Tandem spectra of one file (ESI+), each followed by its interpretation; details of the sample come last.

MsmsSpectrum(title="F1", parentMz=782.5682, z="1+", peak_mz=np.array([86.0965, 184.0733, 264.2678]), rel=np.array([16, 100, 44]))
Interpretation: Likely the lipid PC 36:4 (C44H80NO8P, [M+H]+). Retention 791 s.
Peak formulas, by exact mass: 86.0965 C5H12N+; 184.0733 C5H15NO4P+; 264.2678 C18H34N+

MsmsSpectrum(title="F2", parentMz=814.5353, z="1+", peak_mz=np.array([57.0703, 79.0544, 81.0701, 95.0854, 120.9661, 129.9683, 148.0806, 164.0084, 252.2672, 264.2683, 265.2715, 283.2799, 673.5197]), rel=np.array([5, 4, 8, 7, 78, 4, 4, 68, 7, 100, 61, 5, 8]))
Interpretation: No confident formula. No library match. Retention 741 s.

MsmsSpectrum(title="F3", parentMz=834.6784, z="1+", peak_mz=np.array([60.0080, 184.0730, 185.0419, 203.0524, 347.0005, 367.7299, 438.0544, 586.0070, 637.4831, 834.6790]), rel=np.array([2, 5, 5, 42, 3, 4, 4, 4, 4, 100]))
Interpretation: Likely formula C48H93NO8 ([M+Na]+, ion C48H93NNaO8+). Retention 735 s.
Peak formulas, by exact mass: 60.0080 CH2NO2+; 185.0419 C6H10NaO5+; 203.0524 C6H12NaO6+; 834.6790 precursor

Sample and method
Mass spectrometer: Q Exactive
Run details: run type: blank
Dataset: ABX 3D Mouse Plates 22-28
Repository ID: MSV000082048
